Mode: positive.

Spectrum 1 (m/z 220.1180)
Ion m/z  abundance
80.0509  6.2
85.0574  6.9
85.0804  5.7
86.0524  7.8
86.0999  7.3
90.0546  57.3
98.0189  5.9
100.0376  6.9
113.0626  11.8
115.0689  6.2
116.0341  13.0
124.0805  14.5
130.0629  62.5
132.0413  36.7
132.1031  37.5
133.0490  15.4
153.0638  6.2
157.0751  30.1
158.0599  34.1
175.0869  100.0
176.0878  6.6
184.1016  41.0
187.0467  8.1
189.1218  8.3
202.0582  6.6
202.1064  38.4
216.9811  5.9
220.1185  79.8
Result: The ion is C9H18NO5+. It comes off at 0.6 min.

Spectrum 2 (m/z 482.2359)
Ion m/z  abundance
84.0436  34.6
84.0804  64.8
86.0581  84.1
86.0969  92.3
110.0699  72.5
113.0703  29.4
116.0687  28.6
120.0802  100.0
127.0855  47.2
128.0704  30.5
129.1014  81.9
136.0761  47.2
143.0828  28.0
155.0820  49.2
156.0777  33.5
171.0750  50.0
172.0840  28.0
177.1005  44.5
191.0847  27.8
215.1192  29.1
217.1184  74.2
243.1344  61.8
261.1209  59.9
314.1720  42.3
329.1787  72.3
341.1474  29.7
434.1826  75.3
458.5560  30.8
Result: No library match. Formula: undetermined. By mass alone: 120.0802 C8H10N+, 86.0969 C5H12N+, 84.0804 C5H10N+. It comes off at 2.3 min.

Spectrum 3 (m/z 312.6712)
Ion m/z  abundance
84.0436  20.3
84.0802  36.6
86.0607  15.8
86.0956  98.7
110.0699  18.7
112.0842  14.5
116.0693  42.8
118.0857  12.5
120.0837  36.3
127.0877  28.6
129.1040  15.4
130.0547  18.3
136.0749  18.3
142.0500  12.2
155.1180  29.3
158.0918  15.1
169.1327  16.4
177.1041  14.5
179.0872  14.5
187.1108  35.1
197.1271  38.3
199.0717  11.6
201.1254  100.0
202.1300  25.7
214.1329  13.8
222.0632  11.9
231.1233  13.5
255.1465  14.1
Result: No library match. Formula: undetermined. By mass alone: 86.0956 C5H12N+, 86.0607 C4H8NO+, 84.0802 C5H10N+. It comes off at 2.3 min.

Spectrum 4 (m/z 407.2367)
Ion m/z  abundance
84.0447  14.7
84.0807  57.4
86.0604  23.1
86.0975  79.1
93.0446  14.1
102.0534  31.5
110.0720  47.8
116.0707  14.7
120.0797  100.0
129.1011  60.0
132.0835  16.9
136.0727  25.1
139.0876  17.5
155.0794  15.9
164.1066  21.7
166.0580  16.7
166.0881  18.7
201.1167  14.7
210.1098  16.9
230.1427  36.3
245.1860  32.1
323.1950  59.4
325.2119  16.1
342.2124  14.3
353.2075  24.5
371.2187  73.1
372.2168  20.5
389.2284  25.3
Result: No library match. Candidate ion formulas, none certain: C18H35N2O8+ (score 0.15, explains 80%). Mass differences fit C6H10O5 to 245.1860. By mass alone: 139.0876 C7H11N2O+, 116.0707 C5H10NO2+, 86.0975 C5H12N+, 86.0604 C4H8NO+, 84.0807 C5H10N+, 84.0447 C4H6NO+. It comes off at 2.3 min.

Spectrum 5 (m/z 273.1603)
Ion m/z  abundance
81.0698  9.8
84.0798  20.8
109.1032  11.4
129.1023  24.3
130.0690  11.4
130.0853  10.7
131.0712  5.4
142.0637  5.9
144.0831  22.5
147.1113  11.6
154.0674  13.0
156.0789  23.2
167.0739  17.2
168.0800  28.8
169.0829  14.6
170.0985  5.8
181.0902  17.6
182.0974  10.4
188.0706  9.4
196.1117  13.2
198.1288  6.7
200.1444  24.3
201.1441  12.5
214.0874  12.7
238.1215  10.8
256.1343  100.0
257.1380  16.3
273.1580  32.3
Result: C16H21N2O2+; most likely C16H20N2O2 as [M+H]+. No structure assigned. It comes off at 2.6 min.
Assigned peaks: 273.1580: C16H21N2O2+ precursor; 256.1343: C16H18NO2+ (loss of NH3); 238.1215: C16H16NO+ (loss of H2O + NH3); 214.0874: C13H12NO2+ (loss of C3H9N); 200.1444: C14H18N+ (loss of C2H3NO2); 198.1288: C14H16N+ (loss of C2H5NO2); 196.1117: C14H14N+ (loss of C2H7NO2); 188.0706: C11H10NO2+ (loss of C5H11N); 182.0974: C13H12N+ (loss of C3H9NO2); 168.0800: C12H10N+ (loss of C4H11NO2); 167.0739: C12H9N+•; 130.0853: C6H12NO2+ (loss of C10H9N); 129.1023: C6H13N2O+ (loss of C10H8O); 84.0798: C5H10N+ (loss of C11H11NO2); 81.0698: C6H9+ (loss of C10H12N2O2)
Chance of each structure for C16H20N2O2 [M+H]+: CC(C)=CCc1cccc2[nH]cc(CC(N)C(=O)O)c12: 29%; 7-(3-methylbut-2-enyl)-tryptophan, CC(C)=CCc1cccc2c(CC(N)C(=O)O)c[nH]c12: 3%; CC(C)=CCc1[nH]c2ccccc2c1CC(N)C(=O)O: 3%; none of these: 65%

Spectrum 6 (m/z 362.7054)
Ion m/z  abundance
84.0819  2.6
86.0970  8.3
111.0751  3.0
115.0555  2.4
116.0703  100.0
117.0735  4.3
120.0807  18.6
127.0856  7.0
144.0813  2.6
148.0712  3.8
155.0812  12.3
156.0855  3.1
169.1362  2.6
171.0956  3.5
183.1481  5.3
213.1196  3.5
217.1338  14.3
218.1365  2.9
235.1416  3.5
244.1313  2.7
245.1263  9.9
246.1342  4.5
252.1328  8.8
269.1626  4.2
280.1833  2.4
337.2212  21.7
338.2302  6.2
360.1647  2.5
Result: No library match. Formula: undetermined. By mass alone: 120.0807 C8H10N+, 116.0703 C5H10NO2+, 86.0970 C5H12N+. It comes off at 2.7 min.

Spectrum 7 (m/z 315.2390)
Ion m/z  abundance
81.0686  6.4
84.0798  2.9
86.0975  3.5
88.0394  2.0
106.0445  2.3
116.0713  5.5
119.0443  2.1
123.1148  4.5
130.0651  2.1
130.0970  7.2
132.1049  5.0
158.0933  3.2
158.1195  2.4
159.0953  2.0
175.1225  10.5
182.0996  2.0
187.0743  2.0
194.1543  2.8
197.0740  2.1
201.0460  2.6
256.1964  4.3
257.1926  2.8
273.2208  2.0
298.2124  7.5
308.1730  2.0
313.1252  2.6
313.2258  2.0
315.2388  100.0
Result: Best ion formula, uncertain: C15H31N4O3+. It comes off at 2.8 min.

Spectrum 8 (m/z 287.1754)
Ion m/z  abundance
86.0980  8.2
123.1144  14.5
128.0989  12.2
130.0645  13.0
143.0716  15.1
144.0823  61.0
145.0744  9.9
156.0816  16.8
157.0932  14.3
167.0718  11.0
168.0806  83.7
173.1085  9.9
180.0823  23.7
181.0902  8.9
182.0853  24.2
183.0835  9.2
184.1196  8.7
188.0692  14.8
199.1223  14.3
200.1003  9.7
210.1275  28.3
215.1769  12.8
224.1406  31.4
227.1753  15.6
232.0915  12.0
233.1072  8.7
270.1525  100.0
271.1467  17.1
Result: C17H23N2O2+; most likely C17H22N2O2 as [M+H]+. No structure assigned. It comes off at 2.8 min.

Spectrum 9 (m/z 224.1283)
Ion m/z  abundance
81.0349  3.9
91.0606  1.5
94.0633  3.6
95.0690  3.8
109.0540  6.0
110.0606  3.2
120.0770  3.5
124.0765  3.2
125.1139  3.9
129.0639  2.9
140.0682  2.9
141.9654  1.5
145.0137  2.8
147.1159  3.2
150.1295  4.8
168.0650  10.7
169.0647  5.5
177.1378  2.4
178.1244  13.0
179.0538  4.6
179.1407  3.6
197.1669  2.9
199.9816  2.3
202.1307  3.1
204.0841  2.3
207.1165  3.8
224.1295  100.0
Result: The ion is C12H18NO3+. It comes off at 2.9 min.

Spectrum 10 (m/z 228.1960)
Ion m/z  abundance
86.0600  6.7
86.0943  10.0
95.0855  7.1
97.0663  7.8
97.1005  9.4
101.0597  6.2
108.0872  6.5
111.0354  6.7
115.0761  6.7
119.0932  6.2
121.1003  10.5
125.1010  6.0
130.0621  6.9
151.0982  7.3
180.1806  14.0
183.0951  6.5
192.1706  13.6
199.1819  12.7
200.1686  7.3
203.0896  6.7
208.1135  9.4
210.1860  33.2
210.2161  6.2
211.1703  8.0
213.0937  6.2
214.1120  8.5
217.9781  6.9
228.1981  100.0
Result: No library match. Formula: undetermined. Mass differences fit NH3 to 211.1703, H2O to 210.1860. By mass alone: 115.0761 C6H11O2+, 97.1005 C7H13+, 95.0855 C7H11+, 86.0600 C4H8NO+. It comes off at 3.0 min.

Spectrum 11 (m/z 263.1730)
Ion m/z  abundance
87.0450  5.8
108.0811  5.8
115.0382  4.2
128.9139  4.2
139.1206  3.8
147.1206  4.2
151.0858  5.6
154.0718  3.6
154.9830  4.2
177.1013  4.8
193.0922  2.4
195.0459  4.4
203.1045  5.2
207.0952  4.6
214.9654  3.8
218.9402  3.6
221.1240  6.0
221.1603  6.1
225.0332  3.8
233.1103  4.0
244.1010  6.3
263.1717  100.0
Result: The ion is C13H24N2NaO2+. Another ion of the same compound would help confirm this. It comes off at 3.0 min.

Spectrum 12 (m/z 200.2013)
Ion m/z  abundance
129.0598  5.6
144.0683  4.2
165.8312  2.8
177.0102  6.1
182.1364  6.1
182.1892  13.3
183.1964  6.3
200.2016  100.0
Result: The ion is C12H26NO+. It comes off at 3.1 min.

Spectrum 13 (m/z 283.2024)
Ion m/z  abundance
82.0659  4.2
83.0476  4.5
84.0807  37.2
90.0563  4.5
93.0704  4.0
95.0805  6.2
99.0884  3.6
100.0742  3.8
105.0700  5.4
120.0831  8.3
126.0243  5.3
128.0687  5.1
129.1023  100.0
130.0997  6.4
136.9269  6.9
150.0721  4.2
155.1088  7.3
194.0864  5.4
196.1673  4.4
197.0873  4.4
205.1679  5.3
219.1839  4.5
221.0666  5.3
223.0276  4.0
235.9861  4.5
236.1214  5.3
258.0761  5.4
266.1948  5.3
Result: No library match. Candidate ion formulas, none certain: C15H27N2O3+ (score 0.30, explains 43%). By mass alone: 105.0700 C8H9+, 84.0807 C5H10N+. It comes off at 3.1 min.

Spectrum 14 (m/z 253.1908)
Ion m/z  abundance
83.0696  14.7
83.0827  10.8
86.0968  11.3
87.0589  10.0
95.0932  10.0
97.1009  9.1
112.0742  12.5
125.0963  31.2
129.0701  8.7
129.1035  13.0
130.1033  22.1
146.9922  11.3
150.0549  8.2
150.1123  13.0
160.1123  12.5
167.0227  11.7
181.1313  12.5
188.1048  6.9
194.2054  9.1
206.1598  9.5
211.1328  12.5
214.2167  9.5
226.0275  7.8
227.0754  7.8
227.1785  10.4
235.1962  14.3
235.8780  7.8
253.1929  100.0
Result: Best ion formula, uncertain: C14H25N2O2+. It comes off at 3.2 min.

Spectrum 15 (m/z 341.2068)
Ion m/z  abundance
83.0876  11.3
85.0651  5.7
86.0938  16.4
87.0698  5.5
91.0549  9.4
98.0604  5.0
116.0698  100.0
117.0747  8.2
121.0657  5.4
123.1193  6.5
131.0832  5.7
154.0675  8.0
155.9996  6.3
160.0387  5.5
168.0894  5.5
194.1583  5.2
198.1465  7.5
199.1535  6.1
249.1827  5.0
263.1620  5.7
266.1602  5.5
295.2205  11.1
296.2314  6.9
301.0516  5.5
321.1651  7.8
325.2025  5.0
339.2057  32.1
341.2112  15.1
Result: C17H29N2O5+; most likely C17H28N2O5 as [M+H]+. No structure assigned. It comes off at 3.4 min.
Assigned peaks: 160.0387: C9H6NO2+ (loss of C8H23NO3); 121.0657: C8H9O+; 116.0698: C5H10NO2+; 98.0604: C5H8NO+; 91.0549: C7H7+; 85.0651: C5H9O+

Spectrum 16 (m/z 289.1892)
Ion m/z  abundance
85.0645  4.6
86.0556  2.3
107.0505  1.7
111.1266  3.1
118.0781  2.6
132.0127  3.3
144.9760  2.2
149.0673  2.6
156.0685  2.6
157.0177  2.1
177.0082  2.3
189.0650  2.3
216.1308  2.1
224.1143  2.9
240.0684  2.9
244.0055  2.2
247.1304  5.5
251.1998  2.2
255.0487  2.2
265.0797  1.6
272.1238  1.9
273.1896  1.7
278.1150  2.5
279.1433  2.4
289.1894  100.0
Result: Best ion formula, uncertain: C15H26N2NaO2+. Another ion of the same compound would help confirm this. It comes off at 3.4 min.

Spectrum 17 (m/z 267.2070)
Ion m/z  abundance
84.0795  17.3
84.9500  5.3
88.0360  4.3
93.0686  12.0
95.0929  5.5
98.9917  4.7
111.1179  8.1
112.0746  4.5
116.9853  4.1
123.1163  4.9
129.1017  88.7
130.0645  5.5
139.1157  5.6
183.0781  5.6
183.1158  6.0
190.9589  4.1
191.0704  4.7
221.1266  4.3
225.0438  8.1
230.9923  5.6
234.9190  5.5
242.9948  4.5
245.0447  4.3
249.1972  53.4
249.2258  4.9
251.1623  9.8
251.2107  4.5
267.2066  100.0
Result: C15H27N2O2+; most likely C15H26N2O2 as [M+H]+. No structure assigned. Class: Carboxylic acids and derivatives. It comes off at 3.5 min.
Assigned peaks: 267.2066: C15H27N2O2+ precursor; 249.1972: C15H25N2O+ (loss of H2O); 130.0645: C9H8N+ (loss of C6H19NO2); 129.1017: C6H13N2O+ (loss of C9H14O); 123.1163: C9H15+ (loss of C6H12N2O2); 112.0746: C6H10NO+ (loss of C9H17NO); 111.1179: C8H15+ (loss of C7H12N2O2); 93.0686: C7H9+ (loss of C8H18N2O2); 84.0795: C5H10N+ (loss of C10H17NO2)

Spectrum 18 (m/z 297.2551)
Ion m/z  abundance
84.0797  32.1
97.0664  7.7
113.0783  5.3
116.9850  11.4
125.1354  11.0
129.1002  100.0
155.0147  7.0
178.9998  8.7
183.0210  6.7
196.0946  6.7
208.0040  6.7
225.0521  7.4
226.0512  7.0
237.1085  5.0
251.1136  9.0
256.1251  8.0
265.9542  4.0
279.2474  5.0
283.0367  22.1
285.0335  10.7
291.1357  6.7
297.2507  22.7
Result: Best ion formula, uncertain: C17H33N2O2+. A better scan would help confirm this. Much of the strong signal is not assigned to this ion. It comes off at 4.2 min.

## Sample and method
Study organism: Homo sapiens
Mass spectrometer: maXis
Material: culture supernatant
Extract: SPE, 100% methanol elution
Strain: Prevotella amnii CRIS 21A-A
Method: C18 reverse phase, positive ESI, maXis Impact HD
Setting: anaerobic
Medium: reinforced clostridial medium
Data set: HMP cultures full set
MassIVE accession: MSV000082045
